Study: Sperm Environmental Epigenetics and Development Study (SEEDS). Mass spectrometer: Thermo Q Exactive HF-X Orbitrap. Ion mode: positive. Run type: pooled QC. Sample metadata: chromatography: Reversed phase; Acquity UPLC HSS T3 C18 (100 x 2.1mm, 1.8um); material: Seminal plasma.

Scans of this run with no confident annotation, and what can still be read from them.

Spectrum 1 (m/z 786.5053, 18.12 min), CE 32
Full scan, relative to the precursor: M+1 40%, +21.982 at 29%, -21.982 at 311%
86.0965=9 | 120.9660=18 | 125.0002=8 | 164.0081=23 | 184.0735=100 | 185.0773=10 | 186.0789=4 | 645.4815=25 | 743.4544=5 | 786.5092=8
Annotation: Best ion formula, uncertain: C43H74NNaO8P+. Class: Glycerophospholipids.

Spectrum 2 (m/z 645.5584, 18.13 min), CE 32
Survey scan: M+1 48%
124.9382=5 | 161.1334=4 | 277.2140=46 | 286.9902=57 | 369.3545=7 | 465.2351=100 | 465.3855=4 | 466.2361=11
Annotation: Best ion formula, uncertain: C43H74NaO2+. A better scan would help confirm this.

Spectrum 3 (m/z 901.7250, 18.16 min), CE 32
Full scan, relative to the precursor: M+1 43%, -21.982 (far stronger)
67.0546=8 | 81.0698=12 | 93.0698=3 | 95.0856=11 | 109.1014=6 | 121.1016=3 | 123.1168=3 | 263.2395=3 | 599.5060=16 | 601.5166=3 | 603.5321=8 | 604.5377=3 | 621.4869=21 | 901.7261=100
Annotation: Best ion formula, uncertain: C57H98NaO6+.

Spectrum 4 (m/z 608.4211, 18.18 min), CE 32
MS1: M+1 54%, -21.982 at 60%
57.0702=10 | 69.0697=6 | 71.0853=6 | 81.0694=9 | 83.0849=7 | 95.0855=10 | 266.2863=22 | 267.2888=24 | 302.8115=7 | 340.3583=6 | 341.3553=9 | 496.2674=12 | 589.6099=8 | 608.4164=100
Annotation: Fragments with one fitting formula: 95.0855 C7H11+, 81.0694 C6H9+, 71.0853 C5H11+, 69.0697 C5H9+, 57.0702 C4H9+. No formula scored well. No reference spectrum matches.

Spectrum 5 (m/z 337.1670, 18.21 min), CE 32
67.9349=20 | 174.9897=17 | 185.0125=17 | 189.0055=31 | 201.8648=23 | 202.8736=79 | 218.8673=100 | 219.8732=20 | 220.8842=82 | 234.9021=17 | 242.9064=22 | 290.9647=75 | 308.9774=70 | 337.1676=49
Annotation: Likely metal adduct ion. A better scan would help confirm this. The spectrum may be mixed.

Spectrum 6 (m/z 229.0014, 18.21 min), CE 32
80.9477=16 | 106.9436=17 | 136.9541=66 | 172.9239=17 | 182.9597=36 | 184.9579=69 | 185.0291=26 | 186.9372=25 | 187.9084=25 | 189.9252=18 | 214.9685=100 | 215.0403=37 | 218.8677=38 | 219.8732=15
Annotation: Likely inorganic or metal-containing ion. The spectrum may be mixed.

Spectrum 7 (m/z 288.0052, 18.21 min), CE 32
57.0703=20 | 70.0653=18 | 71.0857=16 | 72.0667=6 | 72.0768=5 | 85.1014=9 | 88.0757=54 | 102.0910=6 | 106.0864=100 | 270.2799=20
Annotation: Fragments with one fitting formula: 85.1014 C6H13+, 71.0857 C5H11+, 70.0653 C4H8N+, 57.0703 C4H9+. Possible markers: 70.0653 (proline immonium). No formula scored well. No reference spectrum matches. The spectrum may be mixed.

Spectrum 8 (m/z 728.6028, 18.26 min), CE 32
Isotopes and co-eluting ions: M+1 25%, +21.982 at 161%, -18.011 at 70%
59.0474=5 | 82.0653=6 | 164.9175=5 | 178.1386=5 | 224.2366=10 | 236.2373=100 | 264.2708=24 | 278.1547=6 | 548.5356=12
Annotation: Probably HexCer 36:1;O2, C42H81NO8, as [M+H]+.

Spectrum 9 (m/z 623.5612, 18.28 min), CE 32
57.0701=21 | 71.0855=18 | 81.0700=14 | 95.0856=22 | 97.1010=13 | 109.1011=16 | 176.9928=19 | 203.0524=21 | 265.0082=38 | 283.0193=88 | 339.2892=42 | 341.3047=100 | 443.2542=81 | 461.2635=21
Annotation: Best ion formula, uncertain: C39H75O5+. The spectrum may be mixed.

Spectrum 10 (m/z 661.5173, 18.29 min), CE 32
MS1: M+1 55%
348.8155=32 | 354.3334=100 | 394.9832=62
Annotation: The ion is C39H74KO5+. This ion alone may not settle the call.

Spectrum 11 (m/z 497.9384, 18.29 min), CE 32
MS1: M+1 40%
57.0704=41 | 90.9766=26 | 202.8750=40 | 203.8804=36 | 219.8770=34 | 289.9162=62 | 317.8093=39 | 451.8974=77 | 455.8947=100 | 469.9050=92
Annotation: Likely inorganic or metal-containing ion.

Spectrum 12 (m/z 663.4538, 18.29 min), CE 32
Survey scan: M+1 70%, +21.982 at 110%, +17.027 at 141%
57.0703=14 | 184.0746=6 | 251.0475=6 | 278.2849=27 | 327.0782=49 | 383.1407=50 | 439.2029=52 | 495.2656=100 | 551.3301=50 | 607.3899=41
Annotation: Neutral losses: C4H8 to 607.3899. [M+H]+ of C42H63O4P; probably Tris(2,4-di-tert-butylphenyl)phosphate, CC(C)(C)c1ccc(OP(=O)(Oc2ccc(C(C)(C)C)cc2C(C)(C)C)Oc2ccc(C(C)(C)C)cc2C(C)(C)C)c(C(C)(C)C)c1 or a near isomer. Class: Organic phosphoric acids and derivatives.
Chance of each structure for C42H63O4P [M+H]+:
Tris(2,4-di-tert-butylphenyl)phosphate, CC(C)(C)c1ccc(OP(=O)(Oc2ccc(C(C)(C)C)cc2C(C)(C)C)Oc2ccc(C(C)(C)C)cc2C(C)(C)C)c(C(C)(C)C)c1, p=0.31
tris(3,5-ditert-butylphenyl) phosphate, CC(C)(C)c1cc(OP(=O)(Oc2cc(C(C)(C)C)cc(C(C)(C)C)c2)Oc2cc(C(C)(C)C)cc(C(C)(C)C)c2)cc(C(C)(C)C)c1, p=0.05
tris[2-(2,4,4-trimethylpentan-2-yl)phenyl] phosphate, CC(C)(C)CC(C)(C)c1ccccc1OP(=O)(Oc1ccccc1C(C)(C)CC(C)(C)C)Oc1ccccc1C(C)(C)CC(C)(C)C, p=0.05
none of these, p=0.59

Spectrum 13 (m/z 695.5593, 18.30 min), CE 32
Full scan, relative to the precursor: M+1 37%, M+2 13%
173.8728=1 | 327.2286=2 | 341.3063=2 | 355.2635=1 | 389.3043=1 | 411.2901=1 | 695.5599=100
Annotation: C43H76NaO5+; most likely C43H76O5 as [M+Na]+. No structure assigned. Class: Glycerolipids. A better scan would help confirm this.

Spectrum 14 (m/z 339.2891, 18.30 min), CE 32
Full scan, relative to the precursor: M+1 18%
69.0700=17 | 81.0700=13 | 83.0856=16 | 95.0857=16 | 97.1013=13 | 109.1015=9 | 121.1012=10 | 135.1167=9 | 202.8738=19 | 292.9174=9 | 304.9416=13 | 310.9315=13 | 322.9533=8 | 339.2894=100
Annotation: The ion is C21H39O3+. Class: Glycerolipids. Possibly formed in the source.

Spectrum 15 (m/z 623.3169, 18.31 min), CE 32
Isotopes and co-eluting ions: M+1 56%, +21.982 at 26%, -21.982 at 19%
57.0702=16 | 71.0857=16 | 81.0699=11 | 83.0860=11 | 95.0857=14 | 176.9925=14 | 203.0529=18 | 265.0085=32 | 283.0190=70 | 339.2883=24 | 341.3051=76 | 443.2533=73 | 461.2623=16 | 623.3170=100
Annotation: Neutral losses: C6H12O6 to 443.2533. Probably LPI 18:0, C27H53O12P, as [M+Na]+.

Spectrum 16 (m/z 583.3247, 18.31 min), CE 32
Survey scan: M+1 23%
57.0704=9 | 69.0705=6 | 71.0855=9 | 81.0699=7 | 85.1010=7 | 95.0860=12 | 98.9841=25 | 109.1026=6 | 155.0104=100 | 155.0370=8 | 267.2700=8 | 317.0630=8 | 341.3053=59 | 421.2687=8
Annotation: Probably LPI 18:0, C27H53O12P, as [M+H-H2O]+.

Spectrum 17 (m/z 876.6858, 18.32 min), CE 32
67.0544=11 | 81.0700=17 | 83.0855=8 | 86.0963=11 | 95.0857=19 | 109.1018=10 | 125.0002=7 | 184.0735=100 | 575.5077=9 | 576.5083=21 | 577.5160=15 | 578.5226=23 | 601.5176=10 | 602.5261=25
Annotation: Fragments with one fitting formula: 109.1018 C8H13+, 95.0857 C7H11+, 86.0963 C5H12N+, 83.0855 C6H11+, 81.0700 C6H9+, 67.0544 C5H7+. No formula scored well. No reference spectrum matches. The spectrum may be mixed.

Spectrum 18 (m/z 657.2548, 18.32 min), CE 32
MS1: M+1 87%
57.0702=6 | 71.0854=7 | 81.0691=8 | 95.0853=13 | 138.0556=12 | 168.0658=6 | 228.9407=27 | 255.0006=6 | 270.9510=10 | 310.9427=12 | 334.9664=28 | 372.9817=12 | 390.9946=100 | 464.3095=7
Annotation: Fragments with one fitting formula: 168.0658 C8H10NO3+, 138.0556 C7H8NO2+, 95.0853 C7H11+, 71.0854 C5H11+, 57.0702 C4H9+. No formula scored well. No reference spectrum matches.

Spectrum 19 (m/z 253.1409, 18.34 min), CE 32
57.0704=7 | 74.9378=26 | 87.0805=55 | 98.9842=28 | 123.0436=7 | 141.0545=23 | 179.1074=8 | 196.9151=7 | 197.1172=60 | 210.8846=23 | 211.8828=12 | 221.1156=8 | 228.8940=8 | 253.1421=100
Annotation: Best ion formula, uncertain: C12H22NaO4+. This spectrum alone may not be enough to confirm it. The spectrum may be mixed.

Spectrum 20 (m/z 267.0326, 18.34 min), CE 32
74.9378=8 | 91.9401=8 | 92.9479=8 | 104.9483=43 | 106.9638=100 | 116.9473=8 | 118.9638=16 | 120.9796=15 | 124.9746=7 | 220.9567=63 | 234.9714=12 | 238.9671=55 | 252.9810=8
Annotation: Likely inorganic or metal-containing ion. The spectrum may be mixed.

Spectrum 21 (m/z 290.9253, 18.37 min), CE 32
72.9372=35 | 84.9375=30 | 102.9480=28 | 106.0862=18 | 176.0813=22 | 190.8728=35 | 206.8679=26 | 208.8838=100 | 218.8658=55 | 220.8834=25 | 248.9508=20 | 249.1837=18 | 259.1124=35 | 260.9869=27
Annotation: Likely inorganic or metal-containing ion. The spectrum may be mixed.

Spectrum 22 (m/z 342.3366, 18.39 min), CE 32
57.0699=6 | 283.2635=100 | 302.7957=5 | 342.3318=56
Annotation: Neutral losses: C3H9N to 283.2635. Fragments with one fitting formula: 57.0699 C4H9+. Tentative formulas, best first: C21H44NO2+ (67% of fragment height). The first would be C21H43NO2 as [M+H]+. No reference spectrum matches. The spectrum may be mixed.

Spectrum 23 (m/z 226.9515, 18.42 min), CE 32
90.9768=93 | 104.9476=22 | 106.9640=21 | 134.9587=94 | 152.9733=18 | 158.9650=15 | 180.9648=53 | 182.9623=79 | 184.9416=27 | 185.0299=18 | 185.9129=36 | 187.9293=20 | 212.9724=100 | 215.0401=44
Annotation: Likely inorganic or metal-containing ion. The spectrum may be mixed.

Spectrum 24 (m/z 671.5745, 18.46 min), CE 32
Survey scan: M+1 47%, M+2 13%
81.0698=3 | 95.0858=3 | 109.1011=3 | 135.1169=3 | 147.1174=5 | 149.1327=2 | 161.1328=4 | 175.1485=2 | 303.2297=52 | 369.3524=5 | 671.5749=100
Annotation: Tentatively the lipid CE 18:2 (C45H76O2, [M+Na]+).

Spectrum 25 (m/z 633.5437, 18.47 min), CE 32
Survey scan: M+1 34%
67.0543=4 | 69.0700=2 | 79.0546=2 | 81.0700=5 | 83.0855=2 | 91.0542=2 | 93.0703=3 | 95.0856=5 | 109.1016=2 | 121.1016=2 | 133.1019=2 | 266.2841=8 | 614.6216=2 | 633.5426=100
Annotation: Fragments with one fitting formula: 109.1016 C8H13+, 95.0856 C7H11+, 93.0703 C7H9+, 91.0542 C7H7+, 81.0700 C6H9+, 79.0546 C6H7+, 69.0700 C5H9+, 67.0543 C5H7+. Possible markers: 91.0542 (benzyl or tropylium). No formula scored well. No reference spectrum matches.

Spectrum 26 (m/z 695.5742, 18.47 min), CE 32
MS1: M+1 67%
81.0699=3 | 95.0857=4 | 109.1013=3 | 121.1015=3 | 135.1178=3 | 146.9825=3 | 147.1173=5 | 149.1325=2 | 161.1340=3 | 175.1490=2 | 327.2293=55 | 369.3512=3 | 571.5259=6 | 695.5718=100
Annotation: Probably CE 20:4, C47H76O2, as [M+Na]+.

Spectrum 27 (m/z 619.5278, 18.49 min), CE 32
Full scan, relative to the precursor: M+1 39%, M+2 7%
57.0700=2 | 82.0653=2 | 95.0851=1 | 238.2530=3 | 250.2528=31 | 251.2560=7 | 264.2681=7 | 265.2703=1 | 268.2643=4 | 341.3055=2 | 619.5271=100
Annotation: Fragments with one fitting formula: 82.0653 C5H8N+, 57.0700 C4H9+. Tentative formulas, best first: C34H71N2O7+ (79% of fragment height). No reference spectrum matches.

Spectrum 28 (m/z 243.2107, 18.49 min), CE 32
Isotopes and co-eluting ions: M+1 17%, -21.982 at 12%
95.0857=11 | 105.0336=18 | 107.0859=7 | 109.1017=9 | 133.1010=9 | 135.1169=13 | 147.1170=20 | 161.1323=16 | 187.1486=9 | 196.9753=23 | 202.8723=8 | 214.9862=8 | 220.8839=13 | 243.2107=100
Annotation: Neutral losses: C4H8 to 187.1486. The ion is C18H27+. A better scan would help confirm this.

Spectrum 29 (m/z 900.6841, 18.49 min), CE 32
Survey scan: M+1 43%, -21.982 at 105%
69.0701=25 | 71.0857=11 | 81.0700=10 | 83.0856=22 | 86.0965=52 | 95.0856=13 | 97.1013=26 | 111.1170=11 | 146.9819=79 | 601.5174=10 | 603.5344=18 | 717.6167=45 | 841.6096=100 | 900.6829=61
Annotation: Neutral losses: C3H9N to 841.6096. Probably PC O-44:5, C52H96NO7P, as [M+Na]+. This ion alone may not settle the call.
